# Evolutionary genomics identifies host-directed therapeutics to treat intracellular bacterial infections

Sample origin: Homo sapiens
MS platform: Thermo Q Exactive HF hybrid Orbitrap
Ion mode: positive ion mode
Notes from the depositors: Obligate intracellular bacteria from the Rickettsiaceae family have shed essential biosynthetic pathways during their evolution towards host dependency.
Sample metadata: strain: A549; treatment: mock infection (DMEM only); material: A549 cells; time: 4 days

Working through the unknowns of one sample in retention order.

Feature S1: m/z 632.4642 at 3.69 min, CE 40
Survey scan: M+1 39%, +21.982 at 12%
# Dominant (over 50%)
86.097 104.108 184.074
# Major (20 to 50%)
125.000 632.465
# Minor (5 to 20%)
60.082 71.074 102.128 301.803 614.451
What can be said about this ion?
Probably LPC 26:2, C34H66NO7P, as [M+H]+. (p = 0.70).
Annotated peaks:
  632.465: C34H67NO7P+ precursor
  184.074: C5H15NO4P+
  125.000: C2H6O4P+
  104.108: C5H14NO+
  102.128: C6H16N+
  86.097: C5H12N+
  60.082: C3H10N+

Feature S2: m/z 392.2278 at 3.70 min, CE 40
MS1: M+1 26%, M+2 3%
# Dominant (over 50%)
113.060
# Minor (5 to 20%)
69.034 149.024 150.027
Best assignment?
Tentatively C=C(C)C(=O)OCCOCCOCCOCCOCCOC(=O)C(=C)C (C18H30O8, [M+NH4]+). (p = 0.70).
Annotated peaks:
  149.024: C8H5O3+
  113.060: C6H9O2+
  69.034: C4H5O+
Structure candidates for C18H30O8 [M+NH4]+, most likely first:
  0.70 C=C(C)C(=O)OCCOCCOCCOCCOCCOC(=O)C(=C)C
  0.30 not listed

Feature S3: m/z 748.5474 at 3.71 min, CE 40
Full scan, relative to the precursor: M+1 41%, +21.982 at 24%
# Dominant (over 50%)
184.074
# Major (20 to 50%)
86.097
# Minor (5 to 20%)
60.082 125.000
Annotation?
Probably PC 32:1;O, C40H78NO9P, as [M+H]+. (p = 0.81).
Annotated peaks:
  184.074: C5H15NO4P+
  125.000: C2H6O4P+
  86.097: C5H12N+
  60.082: C3H10N+

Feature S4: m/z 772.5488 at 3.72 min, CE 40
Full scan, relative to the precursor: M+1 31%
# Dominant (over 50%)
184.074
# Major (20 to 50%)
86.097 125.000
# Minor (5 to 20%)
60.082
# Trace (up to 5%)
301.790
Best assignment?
Probably PC 34:3;O, C42H78NO9P, as [M+H]+. (p = 0.87).
Annotated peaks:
  184.074: C5H15NO4P+
  125.000: C2H6O4P+
  86.097: C5H12N+
  60.082: C3H10N+

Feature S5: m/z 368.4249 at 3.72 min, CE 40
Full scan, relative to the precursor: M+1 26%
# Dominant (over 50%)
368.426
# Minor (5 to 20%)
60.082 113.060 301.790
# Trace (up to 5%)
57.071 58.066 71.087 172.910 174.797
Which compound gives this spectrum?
[M]+ of C25H54N; probably docosyl(trimethyl)azanium, CCCCCCCCCCCCCCCCCCCCCC[N+](C)(C)C or a near isomer. (p = 0.71).
Annotated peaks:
  368.426: C25H54N+ precursor
  71.087: C5H11+
  60.082: C3H10N+
  58.066: C3H8N+
  57.071: C4H9+
Structure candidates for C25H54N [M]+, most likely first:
  0.71 docosyl(trimethyl)azanium, CCCCCCCCCCCCCCCCCCCCCC[N+](C)(C)C
  0.29 not listed

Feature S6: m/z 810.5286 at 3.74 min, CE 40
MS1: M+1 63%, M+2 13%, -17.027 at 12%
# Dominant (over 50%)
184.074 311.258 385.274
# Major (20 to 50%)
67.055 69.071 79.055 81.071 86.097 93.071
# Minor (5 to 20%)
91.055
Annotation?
Ion formula probably C44H77NO10P+. Likely class: Glycerophospholipids. (p = 0.86).
Annotated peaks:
  385.274: C18H42O6P+
  184.074: C5H15NO4P+
  93.071: C7H9+
  91.055: C7H7+
  86.097: C5H12N+
  81.071: C6H9+
  79.055: C6H7+
  69.071: C5H9+
  67.055: C5H7+

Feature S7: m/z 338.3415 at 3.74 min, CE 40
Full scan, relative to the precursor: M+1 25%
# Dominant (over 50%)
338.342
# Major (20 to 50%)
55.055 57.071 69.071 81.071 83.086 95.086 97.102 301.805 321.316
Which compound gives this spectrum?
Precursor loses NH3 to 321.316. Small ions: 97.102 C7H13+, 95.086 C7H11+, 83.086 C6H11+, 81.071 C6H9+, 69.071 C5H9+.

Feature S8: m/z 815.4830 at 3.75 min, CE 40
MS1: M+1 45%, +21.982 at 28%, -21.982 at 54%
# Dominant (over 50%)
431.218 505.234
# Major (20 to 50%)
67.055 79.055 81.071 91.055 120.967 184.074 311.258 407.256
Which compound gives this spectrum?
Small ions: 91.055 C7H7+, 81.071 C6H9+, 79.055 C6H7+, 67.055 C5H7+.

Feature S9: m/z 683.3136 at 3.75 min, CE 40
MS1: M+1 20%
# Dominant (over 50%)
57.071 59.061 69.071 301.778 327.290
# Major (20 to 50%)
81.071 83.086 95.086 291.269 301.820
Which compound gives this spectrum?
Small ions: 95.086 C7H11+, 83.086 C6H11+, 81.071 C6H9+, 59.061 C2H7N2+.

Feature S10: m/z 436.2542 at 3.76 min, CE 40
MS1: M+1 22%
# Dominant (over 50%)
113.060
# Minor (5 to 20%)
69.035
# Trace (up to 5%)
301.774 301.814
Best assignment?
Tentatively C=C(C)C(=O)OCCOCCOCCOCCOCCOCCOC(=O)C(=C)C (C20H34O9, [M+NH4]+). Likely class: Carboxylic acids and derivatives. (p = 0.68).
Annotated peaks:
  113.060: C6H9O2+
  69.035: C4H5O+
Structure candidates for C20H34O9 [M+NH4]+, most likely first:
  0.68 C=C(C)C(=O)OCCOCCOCCOCCOCCOCCOC(=O)C(=C)C
  0.32 not listed

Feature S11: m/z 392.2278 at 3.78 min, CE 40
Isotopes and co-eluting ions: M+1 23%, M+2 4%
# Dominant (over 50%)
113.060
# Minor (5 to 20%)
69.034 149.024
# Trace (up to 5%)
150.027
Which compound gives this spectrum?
Tentatively C=C(C)C(=O)OCCOCCOCCOCCOCCOC(=O)C(=C)C (C18H30O8, [M+NH4]+). (p = 0.70).
Annotated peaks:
  149.024: C8H5O3+
  113.060: C6H9O2+
  69.034: C4H5O+
Structure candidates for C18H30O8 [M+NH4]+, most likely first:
  0.70 C=C(C)C(=O)OCCOCCOCCOCCOCCOC(=O)C(=C)C
  0.30 not listed

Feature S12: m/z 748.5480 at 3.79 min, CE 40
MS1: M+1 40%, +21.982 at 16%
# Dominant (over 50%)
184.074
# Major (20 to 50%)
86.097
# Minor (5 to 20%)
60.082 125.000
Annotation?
Probably PC 32:1;O, C40H78NO9P, as [M+H]+. (p = 0.81).
Annotated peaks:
  184.074: C5H15NO4P+
  125.000: C2H6O4P+
  86.097: C5H12N+
  60.082: C3H10N+

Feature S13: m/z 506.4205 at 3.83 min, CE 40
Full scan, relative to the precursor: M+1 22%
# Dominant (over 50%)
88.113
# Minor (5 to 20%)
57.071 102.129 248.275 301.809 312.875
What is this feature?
Ranked ion formulas (unconfirmed): C31H56NO4+ 0.61. Top candidate: [M+H]+ of C31H55NO4. Assuming C31H56NO4+: fragments: 102.129 C6H16N+, 88.113 C5H14N+, 57.071 C4H9+.

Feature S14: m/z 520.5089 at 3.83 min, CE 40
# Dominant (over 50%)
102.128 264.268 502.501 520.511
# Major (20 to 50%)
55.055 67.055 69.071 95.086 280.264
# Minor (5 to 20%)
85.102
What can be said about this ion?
Tentatively the lipid Cer 34:1;O2 (C34H67NO3, [M+H-H2O]+). (p = 0.63) The spectrum may be mixed.
Annotated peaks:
  520.511: C34H66NO2+ precursor
  502.501: C34H64NO+ (H2O lost)
  102.128: C6H16N+
  95.086: C7H11+
  85.102: C6H13+
  69.071: C5H9+
  67.055: C5H7+
  55.055: C4H7+

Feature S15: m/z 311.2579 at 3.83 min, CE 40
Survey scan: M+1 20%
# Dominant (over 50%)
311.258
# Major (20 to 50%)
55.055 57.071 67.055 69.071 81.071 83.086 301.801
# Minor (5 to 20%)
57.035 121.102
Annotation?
Small ions: 121.102 C9H13+, 83.086 C6H11+, 81.071 C6H9+, 69.071 C5H9+.

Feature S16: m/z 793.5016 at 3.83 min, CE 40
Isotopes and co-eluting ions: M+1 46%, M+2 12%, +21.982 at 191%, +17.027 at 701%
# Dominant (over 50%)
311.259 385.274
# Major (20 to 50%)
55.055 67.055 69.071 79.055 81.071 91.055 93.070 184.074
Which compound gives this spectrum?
Ion formula C44H74O10P+; adduct and structure open. (p = 0.92).
Annotated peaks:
  385.274: C18H42O6P+
  184.074: C9H12O4+•
  93.070: C7H9+
  91.055: C7H7+
  81.071: C6H9+
  79.055: C6H7+
  69.071: C5H9+
  67.055: C5H7+
  55.055: C4H7+

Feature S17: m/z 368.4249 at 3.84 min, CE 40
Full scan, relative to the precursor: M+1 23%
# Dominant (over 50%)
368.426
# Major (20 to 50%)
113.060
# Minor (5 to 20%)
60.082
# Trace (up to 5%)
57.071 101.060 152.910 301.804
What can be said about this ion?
Ion formula probably C25H54N+. This scan alone may not settle the call.

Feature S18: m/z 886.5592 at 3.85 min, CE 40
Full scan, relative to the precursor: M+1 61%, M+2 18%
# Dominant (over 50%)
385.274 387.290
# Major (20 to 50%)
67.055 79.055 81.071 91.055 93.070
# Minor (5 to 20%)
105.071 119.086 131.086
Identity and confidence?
Ion formula C50H81NO10P+; adduct and structure open. (p = 0.99).
Annotated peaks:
  385.274: C18H42O6P+
  131.086: C10H11+
  119.086: C9H11+
  105.071: C8H9+
  93.070: C7H9+
  91.055: C7H7+
  81.071: C6H9+
  79.055: C6H7+
  67.055: C5H7+

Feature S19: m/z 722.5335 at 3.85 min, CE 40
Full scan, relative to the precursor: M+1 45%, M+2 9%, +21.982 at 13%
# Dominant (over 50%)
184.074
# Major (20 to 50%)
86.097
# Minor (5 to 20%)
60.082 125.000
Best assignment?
Tentatively the lipid PC 30:0;O (C38H76NO9P, [M+H]+). (p = 0.73).
Annotated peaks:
  184.074: C5H15NO4P+
  125.000: C2H6O4P+
  86.097: C5H12N+
  60.082: C3H10N+

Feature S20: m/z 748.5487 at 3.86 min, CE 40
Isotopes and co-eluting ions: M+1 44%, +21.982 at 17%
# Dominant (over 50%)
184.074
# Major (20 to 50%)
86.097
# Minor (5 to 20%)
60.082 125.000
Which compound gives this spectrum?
Probably PC 32:1;O, C40H78NO9P, as [M+H]+. (p = 0.81).
Annotated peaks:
  184.074: C5H15NO4P+
  125.000: C2H6O4P+
  86.097: C5H12N+
  60.082: C3H10N+

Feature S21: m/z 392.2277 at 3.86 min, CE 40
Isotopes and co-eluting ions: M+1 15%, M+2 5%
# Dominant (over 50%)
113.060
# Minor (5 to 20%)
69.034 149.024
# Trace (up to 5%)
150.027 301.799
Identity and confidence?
Tentatively C=C(C)C(=O)OCCOCCOCCOCCOCCOC(=O)C(=C)C (C18H30O8, [M+NH4]+). (p = 0.69).
Annotated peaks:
  149.024: C8H5O3+
  113.060: C6H9O2+
  69.034: C4H5O+
Structure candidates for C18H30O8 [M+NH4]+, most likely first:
  0.69 C=C(C)C(=O)OCCOCCOCCOCCOCCOC(=O)C(=C)C
  0.31 not listed

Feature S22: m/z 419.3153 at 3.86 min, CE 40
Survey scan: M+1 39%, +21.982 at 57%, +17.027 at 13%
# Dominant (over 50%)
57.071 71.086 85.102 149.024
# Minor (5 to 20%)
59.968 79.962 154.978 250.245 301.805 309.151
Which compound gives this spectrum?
Small ions: 85.102 C6H13+, 71.086 C5H11+.

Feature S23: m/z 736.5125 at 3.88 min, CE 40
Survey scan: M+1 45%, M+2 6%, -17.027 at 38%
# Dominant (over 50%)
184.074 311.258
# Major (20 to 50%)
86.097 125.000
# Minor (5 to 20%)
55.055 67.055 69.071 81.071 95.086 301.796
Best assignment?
Ion formula probably C38H75NO10P+. This ion alone may not settle the call. (p = 0.67).
Annotated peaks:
  184.074: C5H15NO4P+
  125.000: C2H6O4P+
  95.086: C7H11+
  81.071: C6H9+
  69.071: C5H9+
  67.055: C5H7+
  55.055: C4H7+

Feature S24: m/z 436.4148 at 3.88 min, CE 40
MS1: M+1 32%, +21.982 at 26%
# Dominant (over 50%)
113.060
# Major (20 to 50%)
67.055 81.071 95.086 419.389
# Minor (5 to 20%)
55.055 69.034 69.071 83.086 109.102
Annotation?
Ion formula probably C28H54NO2+. (p = 0.79).
Annotated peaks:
  113.060: C6H9O2+
  109.102: C8H13+
  95.086: C7H11+
  83.086: C6H11+
  81.071: C6H9+
  69.071: C5H9+
  69.034: C4H5O+
  67.055: C5H7+
  55.055: C4H7+

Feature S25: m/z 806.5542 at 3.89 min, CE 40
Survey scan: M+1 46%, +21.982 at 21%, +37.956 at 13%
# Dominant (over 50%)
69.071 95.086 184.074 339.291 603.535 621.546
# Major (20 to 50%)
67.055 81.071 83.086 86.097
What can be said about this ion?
Ion formula C42H81NO11P+; adduct and structure open. Likely class: Glycerophospholipids. (p = 0.92).
Annotated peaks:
  339.291: C21H39O3+
  184.074: C5H15NO4P+
  95.086: C7H11+
  86.097: C5H12N+
  83.086: C6H11+
  81.071: C6H9+
  69.071: C5H9+
  67.055: C5H7+

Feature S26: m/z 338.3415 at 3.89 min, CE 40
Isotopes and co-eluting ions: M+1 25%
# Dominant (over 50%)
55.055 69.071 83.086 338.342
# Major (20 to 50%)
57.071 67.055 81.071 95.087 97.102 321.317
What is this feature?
Precursor loses NH3 to 321.317. Small ions: 97.102 C7H13+, 95.087 C7H11+, 83.086 C6H11+, 81.071 C6H9+, 69.071 C5H9+, 67.055 C5H7+, 57.071 C4H9+.

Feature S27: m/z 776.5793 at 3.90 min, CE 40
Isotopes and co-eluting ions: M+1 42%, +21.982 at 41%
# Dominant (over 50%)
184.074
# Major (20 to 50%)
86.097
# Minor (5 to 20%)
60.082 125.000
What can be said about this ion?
Likely formula C42H82NO9P ([M+H]+, ion C42H83NO9P+). Likely class: Glycerophospholipids. (p = 0.85).
Annotated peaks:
  184.074: C5H15NO4P+
  125.000: C2H6O4P+
  86.097: C5H12N+
  60.082: C3H10N+

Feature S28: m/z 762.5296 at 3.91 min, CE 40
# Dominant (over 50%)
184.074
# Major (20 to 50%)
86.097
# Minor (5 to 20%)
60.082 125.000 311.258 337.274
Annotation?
Probably PS 34:1, C40H76NO10P, as [M+H]+. (p = 0.81) The spectrum may be mixed.
Annotated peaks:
  184.074: C5H15NO4P+
  125.000: C2H6O4P+
  86.097: C5H12N+
  60.082: C3H10N+

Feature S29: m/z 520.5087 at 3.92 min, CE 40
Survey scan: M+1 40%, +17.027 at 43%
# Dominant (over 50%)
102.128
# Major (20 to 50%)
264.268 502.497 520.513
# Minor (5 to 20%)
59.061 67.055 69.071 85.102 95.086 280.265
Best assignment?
Tentatively the lipid Cer 34:1;O2 (C34H67NO3, [M+H-H2O]+). (p = 0.62).
Annotated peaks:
  520.513: C34H66NO2+ precursor
  280.265: C18H34NO+
  102.128: C6H16N+
  95.086: C7H11+
  85.102: C6H13+
  69.071: C5H9+
  67.055: C5H7+

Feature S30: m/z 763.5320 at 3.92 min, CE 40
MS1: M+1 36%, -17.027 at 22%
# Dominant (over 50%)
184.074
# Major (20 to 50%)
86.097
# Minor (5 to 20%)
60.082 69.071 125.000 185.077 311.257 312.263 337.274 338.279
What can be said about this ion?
Probably PS 34:1, C40H76NO10P, as [M+H]+. What was isolated is the M+1 isotope of that ion. (p = 0.75)

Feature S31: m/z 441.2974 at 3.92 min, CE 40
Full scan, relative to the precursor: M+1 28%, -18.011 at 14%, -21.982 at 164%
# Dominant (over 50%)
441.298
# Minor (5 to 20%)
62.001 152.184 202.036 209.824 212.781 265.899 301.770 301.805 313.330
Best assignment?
Ion formula C26H42NaO4+; adduct and structure open. This ion alone may not settle the call.

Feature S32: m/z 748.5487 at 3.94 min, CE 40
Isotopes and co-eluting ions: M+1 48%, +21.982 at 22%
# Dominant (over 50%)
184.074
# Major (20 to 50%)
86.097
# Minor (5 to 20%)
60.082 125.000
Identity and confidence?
Probably PC 32:1;O, C40H78NO9P, as [M+H]+. (p = 0.81).
Annotated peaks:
  184.074: C5H15NO4P+
  125.000: C2H6O4P+
  86.097: C5H12N+
  60.082: C3H10N+

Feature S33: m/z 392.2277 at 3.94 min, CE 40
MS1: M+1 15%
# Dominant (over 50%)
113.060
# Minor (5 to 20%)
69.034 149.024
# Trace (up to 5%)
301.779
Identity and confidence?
Tentatively C=C(C)C(=O)OCCOCCOCCOCCOCCOC(=O)C(=C)C (C18H30O8, [M+NH4]+). (p = 0.68).
Annotated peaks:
  149.024: C8H5O3+
  113.060: C6H9O2+
  69.034: C4H5O+
Structure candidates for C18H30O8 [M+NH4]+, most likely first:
  0.68 C=C(C)C(=O)OCCOCCOCCOCCOCCOC(=O)C(=C)C
  0.32 not listed

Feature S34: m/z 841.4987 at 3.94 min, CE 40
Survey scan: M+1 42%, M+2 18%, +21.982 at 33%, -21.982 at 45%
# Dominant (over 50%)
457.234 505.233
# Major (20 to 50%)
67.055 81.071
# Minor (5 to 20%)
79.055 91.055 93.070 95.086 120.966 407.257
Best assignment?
Ion formula probably C46H75NaO10P+. (p = 0.88).
Annotated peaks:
  457.234: C21H39NaO7P+
  95.086: C7H11+
  93.070: C7H9+
  91.055: C7H7+
  81.071: C6H9+
  79.055: C6H7+
  67.055: C5H7+
